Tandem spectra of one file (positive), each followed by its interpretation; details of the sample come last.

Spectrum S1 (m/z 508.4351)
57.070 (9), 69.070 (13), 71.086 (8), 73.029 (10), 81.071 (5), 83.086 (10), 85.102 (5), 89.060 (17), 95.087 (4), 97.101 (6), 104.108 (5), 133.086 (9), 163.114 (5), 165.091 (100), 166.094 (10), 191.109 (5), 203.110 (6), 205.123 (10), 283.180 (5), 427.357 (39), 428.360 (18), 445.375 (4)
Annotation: Ion formula probably C31H58NO4+. Eluted at 5.8 min.
Assigned peaks: 427.357 C29H47O2+ (loss of C2H11NO2); 205.123 C13H17O2+; 165.091 C10H13O2+; 97.101 C7H13+; 95.087 C7H11+; 85.102 C6H13+; 83.086 C6H11+; 81.071 C6H9+; 73.029 C3H5O2+; 71.086 C5H11+; 69.070 C5H9+; 57.070 C4H9+

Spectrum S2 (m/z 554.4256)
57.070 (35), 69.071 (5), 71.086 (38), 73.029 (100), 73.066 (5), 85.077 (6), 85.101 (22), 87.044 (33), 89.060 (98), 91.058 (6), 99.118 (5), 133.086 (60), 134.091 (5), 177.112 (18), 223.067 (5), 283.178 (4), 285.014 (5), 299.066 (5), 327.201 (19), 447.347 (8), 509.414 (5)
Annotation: Ion C28H60NO9+, likely [M+NH4]+ of C28H56O9; structure open. This scan alone may not settle the call. Eluted at 5.7 min.
Assigned peaks: 327.201 C14H31O8+; 177.112 C8H17O4+; 133.086 C6H13O3+; 99.118 C7H15+; 89.060 C4H9O2+; 87.044 C4H7O2+; 85.101 C6H13+; 73.066 C4H9O+; 73.029 C3H5O2+; 71.086 C5H11+; 69.071 C5H9+; 57.070 C4H9+
Possible structures for C28H56O9 [M+NH4]+ (probability): CCCCCCCCCCCCCC(=O)OCCOCCOCCOCCOCCOCCOCCO: 0.23; other: 0.77

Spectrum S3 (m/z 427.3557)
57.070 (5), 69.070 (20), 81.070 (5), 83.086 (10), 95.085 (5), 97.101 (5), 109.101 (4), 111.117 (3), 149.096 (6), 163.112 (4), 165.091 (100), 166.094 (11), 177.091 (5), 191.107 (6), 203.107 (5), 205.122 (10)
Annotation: Ion C29H47O2+, likely [M+H]+ of C29H46O2; structure open. Likely class: Prenol lipids. Eluted at 5.8 min.
Assigned peaks: 205.122 C13H17O2+; 203.107 C13H15O2+; 191.107 C12H15O2+; 177.091 C11H13O2+; 165.091 C10H13O2+; 149.096 C10H13O+; 97.101 C7H13+; 95.085 C7H11+; 83.086 C6H11+; 81.070 C6H9+; 69.070 C5H9+; 57.070 C4H9+
Possible structures for C29H46O2 [M+H]+ (probability): CC(C)=CCCC(C)=CCCC(C)CCCC1(C)CCc2c(C)c(O)c(C)c(C)c2O1: 0.49; other: 0.51

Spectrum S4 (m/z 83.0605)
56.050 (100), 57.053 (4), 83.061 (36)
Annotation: Ion C4H7N2+, likely [M+H]+ of C4H6N2; structure open. Eluted at 5.7 min.
Assigned peaks: 83.061 C4H7N2+ precursor; 56.050 C3H6N+ (loss of HCN)
Possible structures for C4H6N2 [M+H]+ (probability): Fomepizole, Cc1cn[nH]c1: 0.39; 4-methylimidazole, Cc1cnc[nH]1: 0.09; other: 0.52

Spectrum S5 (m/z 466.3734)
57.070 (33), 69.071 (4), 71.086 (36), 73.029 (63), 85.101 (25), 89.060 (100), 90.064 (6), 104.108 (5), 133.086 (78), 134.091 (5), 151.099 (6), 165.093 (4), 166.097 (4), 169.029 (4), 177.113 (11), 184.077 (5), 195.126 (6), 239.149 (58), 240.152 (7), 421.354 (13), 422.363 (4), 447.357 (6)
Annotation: Ion C24H52NO7+, likely [M+NH4]+ of C24H48O7; structure open. Likely class: Carboxylic acids and derivatives. This scan alone may not settle the call. Eluted at 5.7 min.
Assigned peaks: 421.354 C23H49O6+ (loss of CH3NO); 239.149 C10H23O6+; 85.101 C6H13+; 73.029 C3H5O2+; 71.086 C5H11+; 57.070 C4H9+
Possible structures for C24H48O7 [M+NH4]+ (probability): CCCCCCCCCCCCCC(=O)OCCOCCOCCOCCOCCO: 0.06; CCCCCCCCCCCCCOCCOCCOCCOCCOCCOC=O (in silico): 0.05; CCCCCCCCCCCCOCCOCCOCCOCCOCCOC(C)=O: 0.03; other: 0.86

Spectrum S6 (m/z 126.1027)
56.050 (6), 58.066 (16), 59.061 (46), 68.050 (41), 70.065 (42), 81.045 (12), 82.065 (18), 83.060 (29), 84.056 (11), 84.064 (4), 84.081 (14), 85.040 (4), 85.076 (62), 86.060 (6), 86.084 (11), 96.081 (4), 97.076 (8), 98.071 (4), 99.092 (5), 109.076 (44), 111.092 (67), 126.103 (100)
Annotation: The ion is C6H12N3+. Eluted at 5.8 min.
Assigned peaks: 126.103 C6H12N3+ precursor; 109.076 C6H9N2+ (loss of NH3); 99.092 C5H11N2+ (loss of HCN); 98.071 C4H8N3+ (loss of C2H4); 97.076 C5H9N2+ (loss of CH3N); 85.076 C4H9N2+ (loss of C2H3N); 84.081 C5H10N+ (loss of CH2N2); 84.056 C3H6N3+ (loss of C3H6); 83.060 C4H7N2+ (loss of C2H5N); 82.065 C5H8N+ (loss of CH4N2); 81.045 C4H5N2+ (loss of C2H7N); 70.065 C4H8N+ (loss of C2H4N2); 68.050 C4H6N+ (loss of C2H6N2); 59.061 C2H7N2+ (loss of C4H5N); 58.066 C3H8N+ (loss of C3H4N2); 56.050 C3H6N+ (loss of C3H6N2)

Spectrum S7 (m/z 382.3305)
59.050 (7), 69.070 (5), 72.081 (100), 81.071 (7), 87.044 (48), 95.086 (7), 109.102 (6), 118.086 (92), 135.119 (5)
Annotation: A weak lead: FA 18:1 amide of valine, C23H43NO3, [M+H]+. Eluted at 5.8 min.
Assigned peaks: 118.086 C5H12NO2+; 95.086 C7H11+; 87.044 C4H7O2+; 81.071 C6H9+; 72.081 C4H10N+; 69.070 C5H9+; 59.050 C3H7O+

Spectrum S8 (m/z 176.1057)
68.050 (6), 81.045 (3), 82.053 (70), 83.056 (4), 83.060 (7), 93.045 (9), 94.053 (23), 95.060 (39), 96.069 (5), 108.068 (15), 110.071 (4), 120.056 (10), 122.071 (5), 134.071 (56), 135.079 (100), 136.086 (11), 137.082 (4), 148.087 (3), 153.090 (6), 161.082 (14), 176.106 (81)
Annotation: Ion formula probably C11H14NO+. This spectrum alone may not be enough to confirm it. Eluted at 5.8 min.

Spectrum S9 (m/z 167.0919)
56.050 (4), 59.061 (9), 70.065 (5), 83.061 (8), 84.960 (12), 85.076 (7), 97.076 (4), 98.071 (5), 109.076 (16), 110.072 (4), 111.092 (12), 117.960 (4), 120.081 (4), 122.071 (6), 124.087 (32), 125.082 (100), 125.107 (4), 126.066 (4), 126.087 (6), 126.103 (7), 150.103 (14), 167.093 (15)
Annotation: Ion C7H11N4O+, likely [M+H]+ of C7H10N4O; structure open. Likely class: Organonitrogen compounds. Eluted at 5.7 min.
Assigned peaks: 167.093 C7H11N4O+ precursor; 126.066 C5H8N3O+ (loss of C2H3N); 125.082 C5H9N4+ (loss of C2H2O); 124.087 C6H10N3+ (loss of HNCO); 122.071 C6H8N3+ (loss of CH3NO); 111.092 C6H11N2+ (loss of CN2O); 109.076 C6H9N2+ (loss of CH2N2O); 98.071 C4H8N3+ (loss of C3H3NO); 97.076 C5H9N2+ (loss of C2H2N2O); 85.076 C4H9N2+ (loss of C3H2N2O); 83.061 C4H7N2+ (loss of C3H4N2O); 70.065 C4H8N+ (loss of C3H3N3O); 59.061 C2H7N2+; 56.050 C3H6N+
Possible structures for C7H10N4O [M+H]+ (probability): CC(=O)Nc1nc(C)nc(C)n1 (in silico): 0.09; CC(=O)Nc1nnc(C)c(C)n1 (in silico): 0.05; N-(4-amino-2-methylpyrimidin-5-yl)acetamide, CC(=O)Nc1cnc(C)nc1N: 0.04; other: 0.82

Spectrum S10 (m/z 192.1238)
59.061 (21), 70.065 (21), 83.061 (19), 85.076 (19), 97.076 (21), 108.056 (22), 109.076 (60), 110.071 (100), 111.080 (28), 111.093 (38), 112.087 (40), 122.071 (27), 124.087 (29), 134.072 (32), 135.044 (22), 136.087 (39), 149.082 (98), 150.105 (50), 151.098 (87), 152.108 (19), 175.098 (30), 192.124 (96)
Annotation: Ion formula probably C9H14N5+. Eluted at 5.8 min.
Assigned peaks: 192.124 C9H14N5+ precursor; 175.098 C9H11N4+ (loss of NH3); 151.098 C7H11N4+ (loss of C2H3N); 149.082 C7H9N4+ (loss of C2H5N); 136.087 C7H10N3+ (loss of C2H4N2); 134.072 C7H8N3+ (loss of C2H6N2); 124.087 C6H10N3+ (loss of C3H4N2); 122.071 C6H8N3+ (loss of C3H6N2); 112.087 C5H10N3+ (loss of C4H4N2); 110.071 C5H8N3+ (loss of C4H6N2); 109.076 C6H9N2+ (loss of C3H5N3); 108.056 C5H6N3+ (loss of C4H8N2); 97.076 C5H9N2+ (loss of C4H5N3); 85.076 C4H9N2+; 83.061 C4H7N2+; 70.065 C4H8N+; 59.061 C2H7N2+

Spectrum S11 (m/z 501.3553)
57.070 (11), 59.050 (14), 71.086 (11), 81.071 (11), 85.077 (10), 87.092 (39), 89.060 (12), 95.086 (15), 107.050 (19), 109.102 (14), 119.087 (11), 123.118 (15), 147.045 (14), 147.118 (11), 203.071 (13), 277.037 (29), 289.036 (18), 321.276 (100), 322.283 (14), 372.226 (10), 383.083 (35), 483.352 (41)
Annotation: By mass alone: 147.118 C11H15+, 123.118 C9H15+, 119.087 C9H11+, 109.102 C8H13+, 107.050 C7H7O+, 95.086 C7H11+, 89.060 C4H9O2+, 87.092 C4H11N2+, 85.077 C4H9N2+, 81.071 C6H9+, 71.086 C5H11+, 59.050 C3H7O+, 57.070 C4H9+. Formula: undetermined. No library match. Eluted at 5.7 min.

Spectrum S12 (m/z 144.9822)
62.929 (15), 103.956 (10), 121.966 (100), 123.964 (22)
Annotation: Likely inorganic or metal-containing ion. Eluted at 5.8 min.

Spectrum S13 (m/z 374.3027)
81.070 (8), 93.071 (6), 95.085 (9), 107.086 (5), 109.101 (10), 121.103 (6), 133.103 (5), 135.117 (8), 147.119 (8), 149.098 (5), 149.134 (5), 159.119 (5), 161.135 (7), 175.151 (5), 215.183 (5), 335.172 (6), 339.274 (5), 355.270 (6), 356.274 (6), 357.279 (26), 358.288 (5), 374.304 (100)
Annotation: Ion formula probably C24H40NO2+. Another ion of the same compound would help confirm this. Eluted at 5.7 min.

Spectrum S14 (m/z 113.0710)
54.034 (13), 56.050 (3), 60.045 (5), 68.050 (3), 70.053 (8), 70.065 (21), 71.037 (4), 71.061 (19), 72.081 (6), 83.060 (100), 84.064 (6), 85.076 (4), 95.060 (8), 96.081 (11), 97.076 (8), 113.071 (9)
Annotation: Ion C5H9N2O+, likely [M+H]+ of C5H8N2O; structure open. Eluted at 5.8 min.
Assigned peaks: 113.071 C5H9N2O+ precursor; 95.060 C5H7N2+ (loss of H2O); 85.076 C4H9N2+ (loss of CO); 83.060 C4H7N2+ (loss of CH2O); 71.061 C3H7N2+ (loss of C2H2O); 70.065 C4H8N+ (loss of HNCO); 60.045 C2H6NO+ (loss of C3H3N); 54.034 C3H4N+ (loss of C2H5NO)

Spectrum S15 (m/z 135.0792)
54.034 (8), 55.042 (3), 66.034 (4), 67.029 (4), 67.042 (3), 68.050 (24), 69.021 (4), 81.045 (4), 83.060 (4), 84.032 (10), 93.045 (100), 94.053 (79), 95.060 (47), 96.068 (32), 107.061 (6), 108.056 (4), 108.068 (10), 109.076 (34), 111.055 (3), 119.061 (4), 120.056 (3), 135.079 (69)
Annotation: Neutral losses: HCN to 108.068. By mass alone: 107.061 C6H7N2+, 95.060 C5H7N2+, 93.045 C5H5N2+, 68.050 C4H6N+. Formula: undetermined. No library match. Eluted at 5.8 min.

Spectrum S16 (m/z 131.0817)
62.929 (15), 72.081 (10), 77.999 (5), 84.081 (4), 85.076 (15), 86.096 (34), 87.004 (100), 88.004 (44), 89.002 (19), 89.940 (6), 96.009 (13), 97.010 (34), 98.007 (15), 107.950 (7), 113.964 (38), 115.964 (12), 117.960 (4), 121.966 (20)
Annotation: Ion formula probably C5H11N2O2+. This scan alone may not settle the call. Some main peaks are unassigned, so the spectrum may be mixed. Eluted at 5.8 min.

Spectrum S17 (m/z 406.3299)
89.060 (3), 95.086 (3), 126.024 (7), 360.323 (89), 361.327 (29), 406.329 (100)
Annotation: Ion C23H45NNaO3+, likely [M+Na]+ of C23H45NO3; structure open. Another ion of the same compound would help confirm this. Eluted at 5.9 min.
Assigned peaks: 406.329 C23H45NNaO3+ precursor; 360.323 C22H43NNaO+ (loss of CH2O2)

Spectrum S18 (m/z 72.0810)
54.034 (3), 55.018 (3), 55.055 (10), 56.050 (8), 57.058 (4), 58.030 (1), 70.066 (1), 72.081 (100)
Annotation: The ion is C4H10N+. Possibly formed in the source. Eluted at 5.8 min.
Assigned peaks: 72.081 C4H10N+ precursor; 56.050 C3H6N+ (loss of CH4); 55.055 C4H7+ (loss of NH3)

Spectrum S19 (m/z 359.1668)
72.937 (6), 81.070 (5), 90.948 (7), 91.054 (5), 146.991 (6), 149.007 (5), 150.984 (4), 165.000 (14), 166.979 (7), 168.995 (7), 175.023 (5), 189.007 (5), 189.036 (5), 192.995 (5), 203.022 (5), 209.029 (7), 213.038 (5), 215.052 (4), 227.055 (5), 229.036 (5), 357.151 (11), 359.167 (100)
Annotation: Reads as iron adduct ion (FeC17H34NOCl+). Eluted at 5.7 min.

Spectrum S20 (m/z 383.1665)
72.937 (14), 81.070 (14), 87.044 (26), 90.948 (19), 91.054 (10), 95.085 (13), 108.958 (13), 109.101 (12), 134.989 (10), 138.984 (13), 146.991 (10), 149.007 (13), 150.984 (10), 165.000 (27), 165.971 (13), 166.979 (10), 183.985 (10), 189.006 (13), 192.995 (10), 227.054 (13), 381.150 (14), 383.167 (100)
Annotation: Reads as iron adduct ion (FeC14H35N2O4S+). Eluted at 5.7 min.

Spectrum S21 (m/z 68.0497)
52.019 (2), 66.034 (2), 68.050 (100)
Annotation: Ion C4H6N+, likely [M+H]+ of C4H5N; structure open. Eluted at 5.8 min.
Assigned peaks: 68.050 C4H6N+ precursor; 52.019 C3H2N+ (loss of CH4)
Possible structures for C4H5N [M+H]+ (probability): Pyrrole, c1cc[nH]c1: 0.12; other: 0.88

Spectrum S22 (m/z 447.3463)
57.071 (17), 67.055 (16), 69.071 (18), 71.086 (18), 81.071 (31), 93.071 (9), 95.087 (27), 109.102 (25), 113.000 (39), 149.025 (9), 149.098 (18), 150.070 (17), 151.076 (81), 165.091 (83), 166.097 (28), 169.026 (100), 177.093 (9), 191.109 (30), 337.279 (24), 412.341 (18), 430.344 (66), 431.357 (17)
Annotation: Ion C28H47O4+, likely [M+H]+ of C28H46O4; structure open. Likely class: Prenol lipids. Eluted at 5.7 min.
Assigned peaks: 430.344 C28H46O3+•; 165.091 C10H13O2+; 151.076 C9H11O2+; 109.102 C8H13+; 95.087 C7H11+; 93.071 C7H9+; 81.071 C6H9+; 71.086 C5H11+; 69.071 C5H9+; 67.055 C5H7+; 57.071 C4H9+
Possible structures for C28H46O4 [M+H]+ (probability): 13'-Carboxy-gamma-tocopherol, Cc1c(O)cc2c(c1C)OC(C)(CCCC(C)CCCC(C)CCCC(C)C(=O)O)CC2: 0.23; CC1=C(C)C(=O)C(CCC(C)CCCC(C)CCCC(C)CCCC(C)C(=O)O)=CC1=O: 0.11; COc1cc(C)c2c(c1)CCC(C)(CCCC(C)CCCC(C)CCCC(C)C(=O)O)O2: 0.04; other: 0.62

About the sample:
Source: Mus musculus
MS platform: Q-Exactive
Preparation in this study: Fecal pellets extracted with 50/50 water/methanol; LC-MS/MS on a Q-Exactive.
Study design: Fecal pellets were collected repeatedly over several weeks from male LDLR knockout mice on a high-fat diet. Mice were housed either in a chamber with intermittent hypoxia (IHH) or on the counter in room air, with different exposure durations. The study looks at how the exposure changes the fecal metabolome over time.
Dose: 8 weeks
Extract: 50/50 water/methanol
Time: collection 5
Material: feces
Treatment: intermittent hypoxia (IHH)
Setting: In chamber
Medium: high-fat diet
Latitude and longitude as deposited: 32.84 N, 117.26 W
Genotype: LDLR knockout
Cage: 2
Study: Mouse Fecal Metabolites
Keywords: Mouse, Fecal, Feces
